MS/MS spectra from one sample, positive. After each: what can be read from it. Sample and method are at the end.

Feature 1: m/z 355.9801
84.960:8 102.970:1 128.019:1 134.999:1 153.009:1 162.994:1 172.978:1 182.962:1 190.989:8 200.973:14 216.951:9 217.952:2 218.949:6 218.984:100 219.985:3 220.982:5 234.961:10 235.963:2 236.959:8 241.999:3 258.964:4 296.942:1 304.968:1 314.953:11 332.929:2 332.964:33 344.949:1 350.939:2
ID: Reads as inorganic or metal-containing ion. Observed at 0.6 min.

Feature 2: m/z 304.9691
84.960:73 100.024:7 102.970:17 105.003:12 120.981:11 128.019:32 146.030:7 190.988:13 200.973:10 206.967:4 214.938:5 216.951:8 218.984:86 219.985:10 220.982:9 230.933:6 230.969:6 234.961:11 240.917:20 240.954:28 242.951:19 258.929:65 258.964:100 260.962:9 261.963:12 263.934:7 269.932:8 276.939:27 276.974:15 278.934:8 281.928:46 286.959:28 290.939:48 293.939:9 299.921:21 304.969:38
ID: Reads as inorganic or metal-containing ion. Observed at 0.6 min.

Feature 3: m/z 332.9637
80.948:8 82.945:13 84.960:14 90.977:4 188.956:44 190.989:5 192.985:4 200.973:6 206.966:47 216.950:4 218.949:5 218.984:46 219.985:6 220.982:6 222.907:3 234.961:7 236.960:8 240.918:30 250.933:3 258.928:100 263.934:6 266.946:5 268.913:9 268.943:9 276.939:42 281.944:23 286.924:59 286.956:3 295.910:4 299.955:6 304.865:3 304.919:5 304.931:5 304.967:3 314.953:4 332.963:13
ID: Reads as inorganic or metal-containing ion. Observed at 0.6 min.

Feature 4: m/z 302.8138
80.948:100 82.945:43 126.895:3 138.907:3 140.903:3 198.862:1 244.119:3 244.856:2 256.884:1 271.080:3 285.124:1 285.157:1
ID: Reads as inorganic or metal-containing ion. Observed at 0.6 min.

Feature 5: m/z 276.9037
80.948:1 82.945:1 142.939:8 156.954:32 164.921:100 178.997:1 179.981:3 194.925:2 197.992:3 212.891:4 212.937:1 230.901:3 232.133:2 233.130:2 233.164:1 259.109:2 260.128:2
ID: Reads as inorganic or metal-containing ion. Observed at 0.8 min.

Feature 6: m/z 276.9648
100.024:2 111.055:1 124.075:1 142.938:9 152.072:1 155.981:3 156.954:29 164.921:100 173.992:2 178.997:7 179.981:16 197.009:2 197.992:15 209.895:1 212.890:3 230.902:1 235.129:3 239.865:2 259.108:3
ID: Reads as inorganic or metal-containing ion. Observed at 0.8 min.

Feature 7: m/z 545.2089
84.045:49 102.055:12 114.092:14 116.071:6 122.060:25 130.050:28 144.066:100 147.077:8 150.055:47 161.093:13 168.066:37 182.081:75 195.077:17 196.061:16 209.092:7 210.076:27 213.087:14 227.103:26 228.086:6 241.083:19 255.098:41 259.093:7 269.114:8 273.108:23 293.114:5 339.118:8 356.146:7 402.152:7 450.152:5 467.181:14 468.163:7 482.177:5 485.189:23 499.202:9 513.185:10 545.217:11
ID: Tentative composition C22H33N4O12+. Observed at 2.7 min.
Peak formulas, by exact mass: 84.045: C4H6NO+; 102.055: C4H8NO2+; 114.092: C6H12NO+; 116.071: C5H10NO2+; 122.060: C7H8NO+; 130.050: C5H8NO3+; 144.066: C6H10NO3+; 147.077: C5H11N2O3+; 150.055: C8H8NO2+; 161.093: C6H13N2O3+; 168.066: C8H10NO3+; 182.081: C9H12NO3+; 195.077: C9H11N2O3+; 196.061: C9H10NO4+; 209.092: C10H13N2O3+; 210.076: C10H12NO4+; 213.087: C9H13N2O4+; 227.103: C10H15N2O4+; 228.086: C10H14NO5+; 241.083: C10H13N2O5+; 255.098: C11H15N2O5+; 259.093: C10H15N2O6+; 269.114: C12H17N2O5+; 273.108: C11H17N2O6+; 293.114: C14H17N2O5+; 339.118: C15H19N2O7+; 356.146: C15H22N3O7+; 402.152: C16H24N3O9+; 450.152: C20H24N3O9+ (loss of C2H9NO3); 482.177: C21H28N3O10+ (loss of CH5NO2); 485.189: C20H29N4O10+ (loss of C2H4O2); 499.202: C21H31N4O10+ (loss of CH2O2); 513.185: C21H29N4O11+ (loss of CH4O)

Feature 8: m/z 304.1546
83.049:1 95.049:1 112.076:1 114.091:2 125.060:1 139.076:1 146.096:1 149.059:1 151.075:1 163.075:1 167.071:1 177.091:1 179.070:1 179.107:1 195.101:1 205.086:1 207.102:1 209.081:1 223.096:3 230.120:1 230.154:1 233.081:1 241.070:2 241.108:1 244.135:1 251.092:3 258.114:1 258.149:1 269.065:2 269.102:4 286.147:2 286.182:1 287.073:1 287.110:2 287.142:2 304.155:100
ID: Tentative composition C17H22NO4+. Observed at 2.7 min.
Peak formulas, by exact mass: 83.049: C5H7O+; 95.049: C6H7O+; 112.076: C6H10NO+; 114.091: C6H12NO+; 125.060: C7H9O2+; 139.076: C8H11O2+; 146.096: C10H12N+; 149.059: C9H9O2+; 151.075: C9H11O2+; 163.075: C10H11O2+; 167.071: C9H11O3+; 177.091: C11H13O2+; 179.070: C10H11O3+; 179.107: C11H15O2+; 195.101: C11H15O3+; 205.086: C12H13O3+ (loss of C5H9NO); 207.102: C12H15O3+ (loss of C5H7NO); 209.081: C11H13O4+ (loss of C6H9N); 223.096: C12H15O4+ (loss of C5H7N); 230.154: C15H20NO+ (loss of C2H2O3); 233.081: C13H13O4+ (loss of C4H9N); 258.114: C15H16NO3+ (loss of C2H6O); 258.149: C16H20NO2+ (loss of CH2O2); 304.155: precursor
Candidates for C17H21NO4 [M+H]+, with the chance of each: Hydromorphinol, CN1CCC23c4c5ccc(O)c4OC2C(O)CCC3(O)C1C5 0.20; other 0.80

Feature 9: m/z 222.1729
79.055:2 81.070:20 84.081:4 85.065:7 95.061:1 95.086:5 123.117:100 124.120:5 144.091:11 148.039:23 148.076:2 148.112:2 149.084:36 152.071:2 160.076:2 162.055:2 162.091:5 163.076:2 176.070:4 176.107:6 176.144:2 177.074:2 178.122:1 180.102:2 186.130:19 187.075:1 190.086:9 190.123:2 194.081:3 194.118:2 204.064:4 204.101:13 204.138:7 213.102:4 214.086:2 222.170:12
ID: Formula: undetermined. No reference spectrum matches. Observed at 3.3 min.

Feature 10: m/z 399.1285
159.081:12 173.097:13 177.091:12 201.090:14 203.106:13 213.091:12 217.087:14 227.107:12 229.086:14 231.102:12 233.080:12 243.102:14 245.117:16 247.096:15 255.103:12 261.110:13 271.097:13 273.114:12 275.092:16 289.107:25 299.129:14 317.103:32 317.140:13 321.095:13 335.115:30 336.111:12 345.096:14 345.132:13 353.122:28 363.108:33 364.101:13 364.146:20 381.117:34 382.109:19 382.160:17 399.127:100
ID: Probably not a sample metabolite as such: calcium adduct ion, CaC15H28O8Na+. Observed at 3.4 min.

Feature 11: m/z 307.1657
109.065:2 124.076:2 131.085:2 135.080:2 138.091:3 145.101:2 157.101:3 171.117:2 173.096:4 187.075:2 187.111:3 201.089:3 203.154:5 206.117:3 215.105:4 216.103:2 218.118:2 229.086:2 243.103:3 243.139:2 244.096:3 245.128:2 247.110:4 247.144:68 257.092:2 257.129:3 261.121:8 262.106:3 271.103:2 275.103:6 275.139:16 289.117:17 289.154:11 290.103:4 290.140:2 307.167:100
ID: Tentative composition C16H23N2O4+. Observed at 3.6 min.
Peak formulas, by exact mass: 138.091: C8H12NO+; 157.101: C12H13+; 173.096: C12H13O+; 203.154: C13H19N2+; 206.117: C12H16NO2+; 247.144: C14H19N2O2+ (loss of C2H4O2); 257.129: C15H17N2O2+ (loss of CH6O2); 275.139: C15H19N2O3+ (loss of CH4O); 289.154: C16H21N2O3+ (loss of H2O); 307.167: precursor

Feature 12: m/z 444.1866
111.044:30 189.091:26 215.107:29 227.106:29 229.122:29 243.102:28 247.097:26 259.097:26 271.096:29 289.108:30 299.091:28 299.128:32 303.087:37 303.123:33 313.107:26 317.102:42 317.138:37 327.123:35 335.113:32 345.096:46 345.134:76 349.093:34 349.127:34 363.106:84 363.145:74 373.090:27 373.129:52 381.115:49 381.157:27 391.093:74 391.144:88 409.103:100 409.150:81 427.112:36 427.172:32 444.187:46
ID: Likely formula C20H26O10 ([M+NH4]+, ion C20H30NO10+). Observed at 3.7 min.
Peak formulas, by exact mass: 111.044: C6H7O2+; 189.091: C12H13O2+; 215.107: C14H15O2+; 227.106: C15H15O2+; 229.122: C15H17O2+; 243.102: C15H15O3+; 247.097: C14H15O4+; 299.091: C17H15O5+; 299.128: C18H19O4+; 303.123: C17H19O5+; 313.107: C18H17O5+; 317.102: C17H17O6+; 317.138: C18H21O5+; 327.123: C19H19O5+; 335.113: C17H19O7+; 345.096: C18H17O7+ (loss of C2H13NO3); 345.134: C19H21O6+ (loss of CH9NO4); 349.093: C17H17O8+ (loss of C3H13NO2); 349.127: C18H21O7+ (loss of C2H9NO3); 363.106: C18H19O8+ (loss of C2H11NO2); 363.145: C19H23O7+ (loss of CH7NO3); 373.129: C20H21O7+ (loss of H9NO3); 409.150: C20H25O9+ (loss of H2O + NH3); 444.187: precursor

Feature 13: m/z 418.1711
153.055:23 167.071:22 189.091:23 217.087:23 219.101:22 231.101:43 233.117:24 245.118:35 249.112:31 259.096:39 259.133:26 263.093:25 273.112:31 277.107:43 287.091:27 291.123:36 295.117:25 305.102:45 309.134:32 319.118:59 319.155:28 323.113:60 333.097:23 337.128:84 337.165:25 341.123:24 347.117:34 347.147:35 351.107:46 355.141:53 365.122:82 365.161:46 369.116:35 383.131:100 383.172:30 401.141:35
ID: Likely formula C18H24O10 ([M+NH4]+, ion C18H28NO10+). Observed at 4.6 min.
Peak formulas, by exact mass: 153.055: C8H9O3+; 167.071: C9H11O3+; 189.091: C12H13O2+; 217.087: C13H13O3+; 219.101: C13H15O3+; 233.117: C14H17O3+; 245.118: C15H17O3+; 249.112: C14H17O4+; 259.096: C15H15O4+; 259.133: C16H19O3+; 273.112: C16H17O4+; 277.107: C15H17O5+; 287.091: C16H15O5+; 291.123: C16H19O5+; 295.117: C15H19O6+; 305.102: C16H17O6+; 309.134: C16H21O6+; 319.118: C17H19O6+ (loss of CH9NO4); 323.113: C16H19O7+ (loss of C2H9NO3); 333.097: C17H17O7+ (loss of CH11NO3); 337.128: C17H21O7+ (loss of CH7NO3); 341.123: C16H21O8+ (loss of C2H7NO2); 351.107: C17H19O8+ (loss of CH9NO2); 355.141: C17H23O8+ (loss of CH5NO2); 365.122: C18H21O8+ (loss of 2 H2O + NH3)

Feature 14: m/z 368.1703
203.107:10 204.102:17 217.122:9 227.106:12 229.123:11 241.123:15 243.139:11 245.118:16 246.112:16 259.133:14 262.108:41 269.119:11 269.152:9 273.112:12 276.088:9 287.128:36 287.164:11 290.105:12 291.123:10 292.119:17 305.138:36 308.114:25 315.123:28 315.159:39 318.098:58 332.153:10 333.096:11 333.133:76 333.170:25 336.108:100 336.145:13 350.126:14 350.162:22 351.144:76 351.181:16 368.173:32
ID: The ion is C18H26NO7+. Observed at 5.1 min.
Peak formulas, by exact mass: 203.107: C13H15O2+; 204.102: C12H14NO2+; 217.122: C14H17O2+; 227.106: C15H15O2+; 229.123: C15H17O2+; 241.123: C16H17O2+; 243.139: C16H19O2+; 245.118: C15H17O3+; 246.112: C14H16NO3+; 259.133: C16H19O3+; 262.108: C14H16NO4+; 273.112: C16H17O4+ (loss of C2H9NO3); 287.128: C17H19O4+ (loss of CH7NO3); 291.123: C16H19O5+ (loss of C2H7NO2); 292.119: C15H18NO5+ (loss of C3H8O2); 305.138: C17H21O5+ (loss of CH5NO2); 308.114: C15H18NO6+ (loss of C3H8O); 315.123: C18H19O5+ (loss of 2 H2O + NH3); 333.133: C18H21O6+ (loss of H2O + NH3); 336.145: C17H22NO6+ (loss of CH4O); 351.144: C18H23O7+ (loss of NH3); 368.173: precursor

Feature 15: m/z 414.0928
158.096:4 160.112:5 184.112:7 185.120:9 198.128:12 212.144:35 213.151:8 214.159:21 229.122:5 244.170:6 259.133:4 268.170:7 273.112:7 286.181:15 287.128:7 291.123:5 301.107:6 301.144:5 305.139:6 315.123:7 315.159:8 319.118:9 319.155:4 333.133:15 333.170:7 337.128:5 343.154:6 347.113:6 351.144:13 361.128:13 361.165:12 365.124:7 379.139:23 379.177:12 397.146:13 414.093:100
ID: Fragments with one fitting formula: 160.112 C11H14N+, 158.096 C11H12N+. Formula: undetermined. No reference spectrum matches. Observed at 5.2 min.

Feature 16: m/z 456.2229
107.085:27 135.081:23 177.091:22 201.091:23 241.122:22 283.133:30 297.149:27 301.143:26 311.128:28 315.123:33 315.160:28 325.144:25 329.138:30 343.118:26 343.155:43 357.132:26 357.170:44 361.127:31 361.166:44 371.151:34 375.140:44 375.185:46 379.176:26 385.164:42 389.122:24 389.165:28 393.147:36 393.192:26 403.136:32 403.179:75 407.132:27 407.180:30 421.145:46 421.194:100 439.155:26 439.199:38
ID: Fragments with one fitting formula: 135.081 C9H11O+, 107.085 C8H11+. Formula: undetermined. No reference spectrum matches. Observed at 6.1 min.

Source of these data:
Source given for the study: environmental samples
Mass spectrometer: Q Exactive
This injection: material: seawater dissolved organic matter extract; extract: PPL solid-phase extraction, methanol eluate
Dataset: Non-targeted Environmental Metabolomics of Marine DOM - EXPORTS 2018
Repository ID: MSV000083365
